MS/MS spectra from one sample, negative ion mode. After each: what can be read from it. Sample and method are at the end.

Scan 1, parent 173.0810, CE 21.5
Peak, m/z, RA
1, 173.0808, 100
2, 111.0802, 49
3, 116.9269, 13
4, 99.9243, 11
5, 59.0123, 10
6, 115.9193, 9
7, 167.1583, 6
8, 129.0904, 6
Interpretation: Reads as inorganic or metal-containing ion. This scan alone may not settle the call. RT 10.5 min.

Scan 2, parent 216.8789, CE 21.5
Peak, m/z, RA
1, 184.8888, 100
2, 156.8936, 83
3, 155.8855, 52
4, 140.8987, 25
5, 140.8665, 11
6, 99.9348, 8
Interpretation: Reads as inorganic or metal-containing ion. RT 10.6 min.

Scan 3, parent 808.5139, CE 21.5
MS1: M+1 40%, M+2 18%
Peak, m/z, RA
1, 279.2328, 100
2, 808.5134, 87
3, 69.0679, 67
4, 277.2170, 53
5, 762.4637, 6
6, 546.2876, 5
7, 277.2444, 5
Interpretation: A weak lead: PS 38:5, C44H76NO10P, [M-H]-. This scan alone may not settle the call. RT 10.5 min.
Peak formulas, by exact mass: 277.2170 C18H29O2-; 279.2328 C18H31O2-; 808.5134 precursor

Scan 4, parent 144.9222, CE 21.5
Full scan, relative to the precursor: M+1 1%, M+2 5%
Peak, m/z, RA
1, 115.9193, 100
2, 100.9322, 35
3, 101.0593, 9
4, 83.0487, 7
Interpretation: Reads as inorganic or metal-containing ion. RT 10.5 min.

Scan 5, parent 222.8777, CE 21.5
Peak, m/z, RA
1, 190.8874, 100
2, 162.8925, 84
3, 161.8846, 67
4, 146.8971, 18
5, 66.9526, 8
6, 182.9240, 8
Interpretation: Reads as inorganic or metal-containing ion. RT 10.4 min.

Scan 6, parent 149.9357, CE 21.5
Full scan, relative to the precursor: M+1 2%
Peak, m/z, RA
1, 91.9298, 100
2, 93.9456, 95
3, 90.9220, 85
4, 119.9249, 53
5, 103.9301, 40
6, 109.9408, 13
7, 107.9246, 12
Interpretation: Reads as inorganic or metal-containing ion. RT 10.6 min.

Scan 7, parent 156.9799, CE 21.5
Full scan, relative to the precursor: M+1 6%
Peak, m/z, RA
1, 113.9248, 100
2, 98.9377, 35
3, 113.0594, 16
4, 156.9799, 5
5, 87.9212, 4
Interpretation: Reads as inorganic or metal-containing ion. RT 10.6 min.

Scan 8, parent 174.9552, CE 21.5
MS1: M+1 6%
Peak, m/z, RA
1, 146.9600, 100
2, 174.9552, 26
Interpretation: Reads as inorganic or metal-containing ion. This scan alone may not settle the call. RT 10.4 min.

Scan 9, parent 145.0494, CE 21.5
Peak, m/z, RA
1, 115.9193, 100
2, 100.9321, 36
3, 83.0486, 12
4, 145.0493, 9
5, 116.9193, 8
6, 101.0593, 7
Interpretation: Reads as inorganic or metal-containing ion. The spectrum may be mixed. RT 10.5 min.

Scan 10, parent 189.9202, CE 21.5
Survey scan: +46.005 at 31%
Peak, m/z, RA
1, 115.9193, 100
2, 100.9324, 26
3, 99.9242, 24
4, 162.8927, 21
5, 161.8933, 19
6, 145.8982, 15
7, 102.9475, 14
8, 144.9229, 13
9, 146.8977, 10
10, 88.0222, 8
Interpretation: Reads as inorganic or metal-containing ion. RT 10.5 min.

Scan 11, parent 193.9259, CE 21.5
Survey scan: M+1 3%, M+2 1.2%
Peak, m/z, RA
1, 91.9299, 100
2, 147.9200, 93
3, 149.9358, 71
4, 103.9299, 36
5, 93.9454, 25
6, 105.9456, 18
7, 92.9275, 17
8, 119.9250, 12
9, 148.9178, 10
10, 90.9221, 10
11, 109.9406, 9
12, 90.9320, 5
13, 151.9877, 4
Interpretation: Reads as inorganic or metal-containing ion. RT 10.6 min.

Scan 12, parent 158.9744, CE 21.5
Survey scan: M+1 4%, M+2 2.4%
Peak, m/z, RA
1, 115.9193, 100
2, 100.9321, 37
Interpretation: Reads as inorganic or metal-containing ion. RT 10.5 min.

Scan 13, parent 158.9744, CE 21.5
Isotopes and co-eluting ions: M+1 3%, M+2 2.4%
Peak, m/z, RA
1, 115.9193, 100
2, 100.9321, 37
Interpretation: Reads as inorganic or metal-containing ion. RT 10.6 min.

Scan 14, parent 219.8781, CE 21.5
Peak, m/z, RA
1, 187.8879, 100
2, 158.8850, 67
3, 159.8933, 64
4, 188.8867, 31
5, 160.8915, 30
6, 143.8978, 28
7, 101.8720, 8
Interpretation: Reads as inorganic or metal-containing ion. RT 10.6 min.

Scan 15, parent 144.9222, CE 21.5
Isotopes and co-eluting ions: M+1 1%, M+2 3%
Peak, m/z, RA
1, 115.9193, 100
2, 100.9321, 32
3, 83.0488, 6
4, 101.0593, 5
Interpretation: Reads as inorganic or metal-containing ion. RT 10.6 min.

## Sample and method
Organism: Solanum lycopersicum
Acquired on: Thermo Q Exactive Plus Orbitrap
Strain: Moneymaker
Extract: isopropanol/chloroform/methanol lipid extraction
Method: C30 reversed phase, negative mode
Material: roots
Treatment: control (no waterlogging)
This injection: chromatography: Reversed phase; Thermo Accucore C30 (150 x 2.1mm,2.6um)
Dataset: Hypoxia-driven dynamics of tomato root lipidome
